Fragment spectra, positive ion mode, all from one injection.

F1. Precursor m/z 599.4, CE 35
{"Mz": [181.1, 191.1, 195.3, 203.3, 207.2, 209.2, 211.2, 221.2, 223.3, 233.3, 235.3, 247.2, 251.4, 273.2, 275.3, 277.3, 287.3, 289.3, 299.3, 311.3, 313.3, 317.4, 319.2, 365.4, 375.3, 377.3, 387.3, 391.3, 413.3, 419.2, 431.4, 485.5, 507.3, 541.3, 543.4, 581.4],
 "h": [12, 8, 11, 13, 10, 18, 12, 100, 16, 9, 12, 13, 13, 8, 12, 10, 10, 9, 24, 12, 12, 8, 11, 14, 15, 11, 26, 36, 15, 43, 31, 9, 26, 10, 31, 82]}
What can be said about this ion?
Ion formula probably C40H55O4+. The call may need more than this one scan. Retention 53.1 min.

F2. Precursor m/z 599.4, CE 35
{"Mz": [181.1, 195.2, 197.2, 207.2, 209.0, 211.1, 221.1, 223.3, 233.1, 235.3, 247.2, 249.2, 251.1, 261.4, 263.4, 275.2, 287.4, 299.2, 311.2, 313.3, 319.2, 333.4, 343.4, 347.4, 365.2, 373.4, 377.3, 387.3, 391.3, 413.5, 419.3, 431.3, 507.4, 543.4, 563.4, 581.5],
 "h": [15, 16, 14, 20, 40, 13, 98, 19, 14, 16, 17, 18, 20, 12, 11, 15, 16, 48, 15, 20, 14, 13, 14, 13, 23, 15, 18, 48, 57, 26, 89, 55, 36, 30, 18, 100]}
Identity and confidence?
Ion formula probably C40H55O4+. The call may need more than this one scan. Retention 53.1 min.

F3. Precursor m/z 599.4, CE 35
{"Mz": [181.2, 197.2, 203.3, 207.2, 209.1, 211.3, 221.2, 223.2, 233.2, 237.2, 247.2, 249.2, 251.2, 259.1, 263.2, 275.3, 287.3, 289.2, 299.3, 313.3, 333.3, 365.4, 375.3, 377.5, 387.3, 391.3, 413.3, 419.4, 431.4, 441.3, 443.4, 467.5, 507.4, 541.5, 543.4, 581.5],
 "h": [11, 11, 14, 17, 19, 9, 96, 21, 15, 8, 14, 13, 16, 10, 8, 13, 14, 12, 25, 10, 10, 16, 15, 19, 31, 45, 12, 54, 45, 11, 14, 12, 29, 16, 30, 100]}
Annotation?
Ion formula probably C40H55O4+. The call may need more than this one scan. Retention 53.0 min.

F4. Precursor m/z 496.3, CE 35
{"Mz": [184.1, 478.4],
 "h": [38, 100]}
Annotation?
Ion formula probably C24H51NO7P+. The call may need more than this one scan. Retention 49.2 min.

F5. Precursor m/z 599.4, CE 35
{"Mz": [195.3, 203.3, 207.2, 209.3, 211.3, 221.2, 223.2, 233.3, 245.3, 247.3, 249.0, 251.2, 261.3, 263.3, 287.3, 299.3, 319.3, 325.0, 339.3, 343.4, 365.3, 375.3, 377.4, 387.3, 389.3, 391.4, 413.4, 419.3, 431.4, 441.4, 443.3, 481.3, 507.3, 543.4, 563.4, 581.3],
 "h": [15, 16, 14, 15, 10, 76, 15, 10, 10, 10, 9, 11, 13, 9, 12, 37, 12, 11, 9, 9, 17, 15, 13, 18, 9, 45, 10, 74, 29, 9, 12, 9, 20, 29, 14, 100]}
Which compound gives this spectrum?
Ion formula probably C40H55O4+. The call may need more than this one scan. Retention 53.0 min.

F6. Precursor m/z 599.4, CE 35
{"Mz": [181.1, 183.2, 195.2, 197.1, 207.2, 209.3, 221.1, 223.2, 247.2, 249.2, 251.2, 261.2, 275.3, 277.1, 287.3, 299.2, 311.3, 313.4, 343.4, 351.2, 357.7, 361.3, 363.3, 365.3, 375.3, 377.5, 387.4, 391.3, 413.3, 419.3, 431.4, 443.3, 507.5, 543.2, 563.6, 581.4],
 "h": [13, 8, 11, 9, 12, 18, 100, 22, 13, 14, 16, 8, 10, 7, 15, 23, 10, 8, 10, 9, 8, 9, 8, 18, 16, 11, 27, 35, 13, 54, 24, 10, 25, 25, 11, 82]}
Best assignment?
Ion formula probably C40H55O4+. The call may need more than this one scan. Retention 53.2 min.

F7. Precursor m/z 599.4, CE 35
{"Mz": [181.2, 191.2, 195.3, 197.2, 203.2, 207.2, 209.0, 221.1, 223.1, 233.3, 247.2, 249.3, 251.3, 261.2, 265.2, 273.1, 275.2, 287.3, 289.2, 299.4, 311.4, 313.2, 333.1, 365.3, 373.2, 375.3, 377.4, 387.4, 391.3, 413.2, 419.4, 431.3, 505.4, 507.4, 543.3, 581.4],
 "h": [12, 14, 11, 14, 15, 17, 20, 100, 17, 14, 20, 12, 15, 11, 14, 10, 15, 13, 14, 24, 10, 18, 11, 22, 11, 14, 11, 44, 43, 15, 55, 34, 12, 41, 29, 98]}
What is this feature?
Ion formula probably C40H55O4+. The call may need more than this one scan. Retention 53.2 min.

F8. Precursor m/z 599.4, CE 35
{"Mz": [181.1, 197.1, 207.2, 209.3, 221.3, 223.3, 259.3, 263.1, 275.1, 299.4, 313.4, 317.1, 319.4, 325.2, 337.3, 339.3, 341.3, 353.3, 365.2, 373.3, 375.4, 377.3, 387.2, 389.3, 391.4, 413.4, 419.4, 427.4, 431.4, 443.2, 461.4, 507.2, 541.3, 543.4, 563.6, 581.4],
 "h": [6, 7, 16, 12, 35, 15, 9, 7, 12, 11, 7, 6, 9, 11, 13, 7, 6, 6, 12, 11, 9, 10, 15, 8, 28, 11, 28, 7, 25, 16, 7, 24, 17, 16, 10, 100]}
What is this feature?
Ion formula probably C40H55O4+. The call may need more than this one scan. Retention 52.9 min.

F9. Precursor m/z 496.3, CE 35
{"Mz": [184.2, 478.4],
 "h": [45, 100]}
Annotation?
Ion formula probably C24H51NO7P+. The call may need more than this one scan. Retention 48.9 min.

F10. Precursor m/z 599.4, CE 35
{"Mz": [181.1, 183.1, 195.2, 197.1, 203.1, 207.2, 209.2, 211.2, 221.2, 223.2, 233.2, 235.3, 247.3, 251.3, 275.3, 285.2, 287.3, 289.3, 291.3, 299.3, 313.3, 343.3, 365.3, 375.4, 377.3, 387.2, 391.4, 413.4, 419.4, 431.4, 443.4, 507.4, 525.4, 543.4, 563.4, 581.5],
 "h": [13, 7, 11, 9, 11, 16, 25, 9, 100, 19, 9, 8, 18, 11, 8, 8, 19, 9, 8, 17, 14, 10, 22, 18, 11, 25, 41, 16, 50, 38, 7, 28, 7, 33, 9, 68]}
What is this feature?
Ion formula probably C40H55O4+. The call may need more than this one scan. Retention 53.1 min.

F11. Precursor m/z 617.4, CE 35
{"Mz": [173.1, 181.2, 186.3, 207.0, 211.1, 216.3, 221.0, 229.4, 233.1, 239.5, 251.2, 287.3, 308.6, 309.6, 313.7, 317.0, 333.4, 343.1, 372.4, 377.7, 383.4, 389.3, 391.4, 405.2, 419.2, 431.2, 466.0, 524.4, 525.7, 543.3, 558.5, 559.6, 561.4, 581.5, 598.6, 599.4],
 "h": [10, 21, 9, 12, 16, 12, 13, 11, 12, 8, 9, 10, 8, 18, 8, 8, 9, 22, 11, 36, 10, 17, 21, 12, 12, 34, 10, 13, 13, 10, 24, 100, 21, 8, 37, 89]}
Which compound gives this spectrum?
Ion formula probably C40H57O5+. The call may need more than this one scan. Retention 53.2 min.

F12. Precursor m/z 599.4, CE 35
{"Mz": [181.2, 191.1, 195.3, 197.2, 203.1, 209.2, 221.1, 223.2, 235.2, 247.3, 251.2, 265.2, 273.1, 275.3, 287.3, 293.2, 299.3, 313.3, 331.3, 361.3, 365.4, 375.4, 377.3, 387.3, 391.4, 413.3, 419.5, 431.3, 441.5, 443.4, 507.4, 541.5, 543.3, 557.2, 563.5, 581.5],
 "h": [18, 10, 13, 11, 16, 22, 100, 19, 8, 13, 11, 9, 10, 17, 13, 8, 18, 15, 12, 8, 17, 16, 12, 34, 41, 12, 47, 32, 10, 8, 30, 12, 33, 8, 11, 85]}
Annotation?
Ion formula probably C40H55O4+. The call may need more than this one scan. Retention 53.0 min.

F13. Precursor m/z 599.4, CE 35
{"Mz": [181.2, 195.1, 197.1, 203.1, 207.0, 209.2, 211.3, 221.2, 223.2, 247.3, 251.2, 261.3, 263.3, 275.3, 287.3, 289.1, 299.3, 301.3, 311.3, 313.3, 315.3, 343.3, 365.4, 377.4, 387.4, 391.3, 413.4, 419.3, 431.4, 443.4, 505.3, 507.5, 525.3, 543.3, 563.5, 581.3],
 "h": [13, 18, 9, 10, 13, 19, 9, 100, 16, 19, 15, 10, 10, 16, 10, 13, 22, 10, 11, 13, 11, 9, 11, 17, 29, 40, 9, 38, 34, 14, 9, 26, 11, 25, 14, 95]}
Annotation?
Ion formula probably C40H55O4+. The call may need more than this one scan. Retention 53.0 min.

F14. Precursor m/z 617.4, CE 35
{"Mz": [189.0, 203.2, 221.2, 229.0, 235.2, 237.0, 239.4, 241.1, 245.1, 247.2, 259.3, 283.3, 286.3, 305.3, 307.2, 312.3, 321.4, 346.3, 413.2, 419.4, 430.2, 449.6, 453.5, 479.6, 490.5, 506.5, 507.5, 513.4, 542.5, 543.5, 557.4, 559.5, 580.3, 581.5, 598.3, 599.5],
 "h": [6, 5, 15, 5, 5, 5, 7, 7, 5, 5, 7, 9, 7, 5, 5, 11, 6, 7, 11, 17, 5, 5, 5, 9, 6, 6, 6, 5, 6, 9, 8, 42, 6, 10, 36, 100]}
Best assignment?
Ion formula probably C40H57O5+. The call may need more than this one scan. Retention 53.1 min.

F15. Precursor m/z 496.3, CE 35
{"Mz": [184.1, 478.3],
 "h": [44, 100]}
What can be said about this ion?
Ion formula probably C24H51NO7P+. The call may need more than this one scan. Retention 48.9 min.

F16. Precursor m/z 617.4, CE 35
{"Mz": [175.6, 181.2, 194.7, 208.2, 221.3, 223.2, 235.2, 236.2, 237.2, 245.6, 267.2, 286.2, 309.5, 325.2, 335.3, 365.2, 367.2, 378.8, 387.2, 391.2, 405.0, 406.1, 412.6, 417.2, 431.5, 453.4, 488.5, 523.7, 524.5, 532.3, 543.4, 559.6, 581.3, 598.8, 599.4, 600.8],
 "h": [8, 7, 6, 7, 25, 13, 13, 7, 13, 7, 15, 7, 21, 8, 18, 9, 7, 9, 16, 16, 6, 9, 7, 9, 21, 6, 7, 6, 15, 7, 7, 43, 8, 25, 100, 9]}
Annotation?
Ion formula probably C40H57O5+. The call may need more than this one scan. Retention 53.2 min.

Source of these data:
Title: Comparison of leaf metabolites among spinach varieties 2
Accession: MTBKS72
